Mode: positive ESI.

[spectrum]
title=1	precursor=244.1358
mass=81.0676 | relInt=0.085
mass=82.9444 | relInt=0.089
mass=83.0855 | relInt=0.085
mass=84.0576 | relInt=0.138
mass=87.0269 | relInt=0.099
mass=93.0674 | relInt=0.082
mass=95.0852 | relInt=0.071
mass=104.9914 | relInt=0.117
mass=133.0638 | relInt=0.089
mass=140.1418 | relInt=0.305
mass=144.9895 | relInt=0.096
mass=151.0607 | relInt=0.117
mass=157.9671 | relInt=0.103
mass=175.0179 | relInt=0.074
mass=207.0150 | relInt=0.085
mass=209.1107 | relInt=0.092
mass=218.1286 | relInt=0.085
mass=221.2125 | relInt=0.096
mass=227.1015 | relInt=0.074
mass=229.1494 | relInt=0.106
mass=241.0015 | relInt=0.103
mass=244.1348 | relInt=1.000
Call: Ion formula probably C12H22NO2S+. Retention time: 5.8 min.

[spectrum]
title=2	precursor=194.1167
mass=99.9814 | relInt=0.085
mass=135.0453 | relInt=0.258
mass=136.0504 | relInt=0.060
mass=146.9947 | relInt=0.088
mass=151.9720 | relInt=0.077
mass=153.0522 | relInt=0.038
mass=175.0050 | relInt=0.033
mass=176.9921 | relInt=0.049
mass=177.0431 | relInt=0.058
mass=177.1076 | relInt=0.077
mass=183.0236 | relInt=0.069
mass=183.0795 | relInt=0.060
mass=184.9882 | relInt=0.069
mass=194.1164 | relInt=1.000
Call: Ion formula probably C11H16NO2+. Retention time: 5.8 min.

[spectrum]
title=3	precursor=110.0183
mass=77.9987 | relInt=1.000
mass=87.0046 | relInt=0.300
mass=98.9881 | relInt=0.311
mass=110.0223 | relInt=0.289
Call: Probably not a sample metabolite as such: magnesium adduct ion, MgC2H7O2Na+. This scan alone may not settle the call. Retention time: 5.8 min.

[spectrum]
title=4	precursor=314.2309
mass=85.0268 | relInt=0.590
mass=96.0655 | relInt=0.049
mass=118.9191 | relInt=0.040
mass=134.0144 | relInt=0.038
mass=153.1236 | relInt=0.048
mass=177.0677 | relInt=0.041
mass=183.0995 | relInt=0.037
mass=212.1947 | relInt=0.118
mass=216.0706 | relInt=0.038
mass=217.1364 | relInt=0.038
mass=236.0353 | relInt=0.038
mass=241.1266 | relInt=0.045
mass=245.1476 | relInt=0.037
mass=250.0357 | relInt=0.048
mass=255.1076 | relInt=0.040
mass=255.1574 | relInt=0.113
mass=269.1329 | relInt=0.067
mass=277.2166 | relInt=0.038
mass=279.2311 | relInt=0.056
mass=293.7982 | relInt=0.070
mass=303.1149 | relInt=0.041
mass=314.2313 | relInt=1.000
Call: The ion is C17H32NO4+. Retention time: 5.9 min.

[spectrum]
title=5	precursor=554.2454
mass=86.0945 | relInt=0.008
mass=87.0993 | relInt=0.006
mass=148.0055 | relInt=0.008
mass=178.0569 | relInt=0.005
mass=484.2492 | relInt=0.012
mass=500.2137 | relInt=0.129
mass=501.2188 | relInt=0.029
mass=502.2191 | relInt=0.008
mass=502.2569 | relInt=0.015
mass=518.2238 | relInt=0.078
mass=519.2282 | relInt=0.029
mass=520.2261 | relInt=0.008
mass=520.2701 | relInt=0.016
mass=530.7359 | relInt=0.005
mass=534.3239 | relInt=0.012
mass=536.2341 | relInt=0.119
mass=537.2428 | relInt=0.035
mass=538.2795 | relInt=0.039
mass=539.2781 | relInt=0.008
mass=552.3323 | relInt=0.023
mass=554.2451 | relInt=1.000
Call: Neutral losses: H2O to 536.2341, 2 H2O to 518.2238, 3 H2O to 500.2137. Candidate ion formulas, none certain: C27H37N3NaO8+, score 0.46; C27H35F3N3O6+, score 0.11. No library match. Retention time: 5.9 min.

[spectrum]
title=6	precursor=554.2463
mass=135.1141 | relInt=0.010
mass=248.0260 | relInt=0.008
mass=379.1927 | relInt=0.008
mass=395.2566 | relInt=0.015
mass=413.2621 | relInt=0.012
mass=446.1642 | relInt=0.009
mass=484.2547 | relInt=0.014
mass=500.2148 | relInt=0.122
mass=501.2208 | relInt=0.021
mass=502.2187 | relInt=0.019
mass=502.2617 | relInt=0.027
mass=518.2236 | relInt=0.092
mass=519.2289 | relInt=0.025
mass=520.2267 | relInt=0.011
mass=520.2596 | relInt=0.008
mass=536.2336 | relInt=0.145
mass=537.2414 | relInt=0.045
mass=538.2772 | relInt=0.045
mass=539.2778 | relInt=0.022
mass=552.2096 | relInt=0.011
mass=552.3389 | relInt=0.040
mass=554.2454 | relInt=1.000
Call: Neutral losses: H2O to 536.2336, 2 H2O to 518.2236, 3 H2O to 500.2148. No confident formula. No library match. Retention time: 5.9 min.

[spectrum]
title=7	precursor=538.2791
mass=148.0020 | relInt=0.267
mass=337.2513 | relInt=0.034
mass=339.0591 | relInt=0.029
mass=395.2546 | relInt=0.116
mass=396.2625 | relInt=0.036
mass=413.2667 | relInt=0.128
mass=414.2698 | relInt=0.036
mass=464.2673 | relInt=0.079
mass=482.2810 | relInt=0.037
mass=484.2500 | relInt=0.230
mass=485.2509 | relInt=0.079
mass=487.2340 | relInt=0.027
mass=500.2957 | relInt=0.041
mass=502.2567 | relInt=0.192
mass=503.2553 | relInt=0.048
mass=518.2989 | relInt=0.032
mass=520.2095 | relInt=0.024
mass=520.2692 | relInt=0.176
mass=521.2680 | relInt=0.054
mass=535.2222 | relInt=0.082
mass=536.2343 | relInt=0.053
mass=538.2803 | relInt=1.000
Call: Tentatively Taurocholic acid, CC(CCC(=O)NCCS(=O)(=O)O)C1CCC2C3C(O)CC4CC(O)CCC4(C)C3CC(O)C12C or a related isomer (C26H45NO7S, [M+Na]+). Likely class: Steroids and steroid derivatives. Retention time: 5.9 min.
Annotated peaks: 413.2667 C21H42NaO4S+; 520.2692 C26H43NNaO6S+ (H2O lost); 538.2803 C26H45NNaO7S+ (precursor)

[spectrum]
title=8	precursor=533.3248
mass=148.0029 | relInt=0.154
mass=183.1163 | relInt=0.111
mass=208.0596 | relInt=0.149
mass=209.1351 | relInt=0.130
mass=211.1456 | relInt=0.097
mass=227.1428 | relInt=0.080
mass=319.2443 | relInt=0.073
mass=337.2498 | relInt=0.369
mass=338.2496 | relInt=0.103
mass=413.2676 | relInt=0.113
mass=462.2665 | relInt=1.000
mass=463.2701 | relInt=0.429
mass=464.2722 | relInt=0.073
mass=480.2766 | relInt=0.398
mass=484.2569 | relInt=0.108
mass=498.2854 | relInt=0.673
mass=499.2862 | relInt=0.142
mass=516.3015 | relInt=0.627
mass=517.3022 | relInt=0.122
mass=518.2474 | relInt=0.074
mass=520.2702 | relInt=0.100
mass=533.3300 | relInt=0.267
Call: The ion is C26H49N2O7S+. Likely class: Steroids and steroid derivatives. Retention time: 5.9 min.
Annotated peaks: 183.1163 C14H15+; 208.0596 C10H10NO4+; 209.1351 C13H21S+; 211.1456 C16H19+; 338.2496 C20H36NOS+; 413.2676 C23H41O4S+; 480.2766 C26H42NO5S+ (2 H2O + NH3 lost); 498.2854 C26H44NO6S+ (H2O + NH3 lost)

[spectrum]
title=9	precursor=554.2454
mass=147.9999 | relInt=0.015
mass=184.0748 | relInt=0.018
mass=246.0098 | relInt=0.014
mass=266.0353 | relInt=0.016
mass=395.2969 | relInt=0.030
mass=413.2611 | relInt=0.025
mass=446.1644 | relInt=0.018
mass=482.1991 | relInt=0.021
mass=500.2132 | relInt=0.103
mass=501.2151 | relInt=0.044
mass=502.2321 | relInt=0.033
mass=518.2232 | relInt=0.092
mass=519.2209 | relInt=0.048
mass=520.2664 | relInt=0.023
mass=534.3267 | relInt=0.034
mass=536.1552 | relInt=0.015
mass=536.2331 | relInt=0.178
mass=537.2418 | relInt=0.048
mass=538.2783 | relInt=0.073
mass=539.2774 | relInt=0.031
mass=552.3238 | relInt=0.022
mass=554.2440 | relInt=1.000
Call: Neutral losses: H2O to 536.2331, 2 H2O to 518.2232, 3 H2O to 500.2132. Candidate ion formulas, none certain: C27H35F3N3O6+, score 0.11. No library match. Retention time: 5.9 min.

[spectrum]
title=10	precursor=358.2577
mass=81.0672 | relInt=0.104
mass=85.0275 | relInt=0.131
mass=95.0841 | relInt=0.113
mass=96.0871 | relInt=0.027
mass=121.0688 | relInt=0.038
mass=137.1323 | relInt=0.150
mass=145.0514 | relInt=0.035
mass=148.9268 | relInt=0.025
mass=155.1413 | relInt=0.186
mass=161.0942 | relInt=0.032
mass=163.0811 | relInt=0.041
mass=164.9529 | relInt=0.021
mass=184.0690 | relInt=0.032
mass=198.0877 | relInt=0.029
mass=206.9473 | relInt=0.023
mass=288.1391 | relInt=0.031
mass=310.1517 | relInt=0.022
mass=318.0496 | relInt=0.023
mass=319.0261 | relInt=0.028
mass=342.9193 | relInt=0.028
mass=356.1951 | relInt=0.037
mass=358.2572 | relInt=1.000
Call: Ion formula probably C19H36NO5+. Retention time: 5.9 min.
Annotated peaks: 85.0275 C4H5O2+; 95.0841 C7H11+; 137.1323 C10H17+; 145.0514 C9H7NO+•; 155.1413 C10H19O+; 161.0942 C11H13O+; 198.0877 C10H14O4+•; 358.2572 C19H36NO5+ (precursor)

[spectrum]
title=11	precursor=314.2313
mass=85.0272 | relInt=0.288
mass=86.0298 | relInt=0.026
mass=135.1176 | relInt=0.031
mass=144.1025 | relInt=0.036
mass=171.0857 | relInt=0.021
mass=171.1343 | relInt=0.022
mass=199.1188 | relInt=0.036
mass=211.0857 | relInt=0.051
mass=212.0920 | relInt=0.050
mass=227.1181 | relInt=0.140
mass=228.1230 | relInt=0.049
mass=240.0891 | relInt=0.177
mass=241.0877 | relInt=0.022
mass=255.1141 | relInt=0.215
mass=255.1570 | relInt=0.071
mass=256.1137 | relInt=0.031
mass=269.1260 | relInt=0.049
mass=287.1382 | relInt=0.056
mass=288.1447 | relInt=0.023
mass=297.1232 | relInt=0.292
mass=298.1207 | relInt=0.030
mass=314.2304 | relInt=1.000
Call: Ion formula probably C17H32NO4+. Retention time: 6.0 min.

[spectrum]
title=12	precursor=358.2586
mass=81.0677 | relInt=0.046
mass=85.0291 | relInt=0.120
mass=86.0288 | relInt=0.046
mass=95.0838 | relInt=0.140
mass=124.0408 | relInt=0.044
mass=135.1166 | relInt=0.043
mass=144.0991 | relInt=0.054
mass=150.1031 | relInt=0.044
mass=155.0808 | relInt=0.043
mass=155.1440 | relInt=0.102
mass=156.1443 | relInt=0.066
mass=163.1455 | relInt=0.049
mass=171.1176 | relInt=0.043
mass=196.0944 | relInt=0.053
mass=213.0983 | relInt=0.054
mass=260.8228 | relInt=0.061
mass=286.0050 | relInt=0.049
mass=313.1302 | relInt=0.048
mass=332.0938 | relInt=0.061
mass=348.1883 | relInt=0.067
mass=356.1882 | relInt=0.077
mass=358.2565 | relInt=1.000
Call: Ion formula probably C19H36NO5+. This scan alone may not settle the call. Retention time: 6.0 min.

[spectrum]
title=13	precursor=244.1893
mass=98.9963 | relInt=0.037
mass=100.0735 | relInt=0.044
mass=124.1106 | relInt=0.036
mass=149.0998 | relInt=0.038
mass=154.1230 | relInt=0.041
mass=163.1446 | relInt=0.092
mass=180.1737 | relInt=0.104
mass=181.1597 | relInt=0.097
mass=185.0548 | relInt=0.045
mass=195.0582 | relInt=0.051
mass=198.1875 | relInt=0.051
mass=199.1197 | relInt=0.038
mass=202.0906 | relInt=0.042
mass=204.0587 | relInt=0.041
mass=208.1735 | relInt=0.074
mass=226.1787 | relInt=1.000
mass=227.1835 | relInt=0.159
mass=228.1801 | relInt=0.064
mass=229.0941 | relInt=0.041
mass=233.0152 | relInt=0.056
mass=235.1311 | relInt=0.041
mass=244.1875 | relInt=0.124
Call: Ion C13H26NO3+, likely [M+H]+ of C13H25NO3; structure open. Retention time: 6.0 min.
Annotated peaks: 180.1737 C12H22N+ (CH2O2 + H2O lost); 226.1787 C13H24NO2+ (H2O lost); 244.1875 C13H26NO3+ (precursor)

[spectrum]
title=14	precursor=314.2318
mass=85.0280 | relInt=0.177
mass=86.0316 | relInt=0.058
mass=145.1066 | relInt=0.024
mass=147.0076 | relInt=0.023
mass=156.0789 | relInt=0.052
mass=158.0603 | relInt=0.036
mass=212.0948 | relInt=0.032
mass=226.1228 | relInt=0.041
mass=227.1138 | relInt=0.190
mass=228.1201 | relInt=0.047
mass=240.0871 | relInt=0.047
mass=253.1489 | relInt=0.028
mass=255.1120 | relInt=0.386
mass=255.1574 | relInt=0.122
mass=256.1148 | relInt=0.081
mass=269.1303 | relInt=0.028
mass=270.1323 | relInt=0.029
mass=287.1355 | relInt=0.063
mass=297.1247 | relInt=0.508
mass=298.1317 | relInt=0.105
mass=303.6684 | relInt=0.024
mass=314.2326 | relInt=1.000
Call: Neutral losses: C3H9N to 255.1574. Small ions: 85.0280 C4H5O2+. No confident formula. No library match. Retention time: 6.0 min.

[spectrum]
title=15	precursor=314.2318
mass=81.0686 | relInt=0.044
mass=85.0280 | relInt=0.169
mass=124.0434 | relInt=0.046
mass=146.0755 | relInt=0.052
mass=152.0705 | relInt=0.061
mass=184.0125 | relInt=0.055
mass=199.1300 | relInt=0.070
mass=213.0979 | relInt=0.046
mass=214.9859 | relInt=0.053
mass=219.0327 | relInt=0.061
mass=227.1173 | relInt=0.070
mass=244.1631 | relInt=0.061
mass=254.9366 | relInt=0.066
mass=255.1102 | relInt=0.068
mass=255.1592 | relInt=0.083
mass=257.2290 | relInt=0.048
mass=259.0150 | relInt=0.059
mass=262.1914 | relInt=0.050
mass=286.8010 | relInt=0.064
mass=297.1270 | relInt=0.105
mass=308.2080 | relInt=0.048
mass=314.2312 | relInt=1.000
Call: Ion formula probably C17H32NO4+. Retention time: 6.0 min.

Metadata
Organism: Mus musculus
Instrument: maXis
Health: autism spectrum disorder model
Dataset: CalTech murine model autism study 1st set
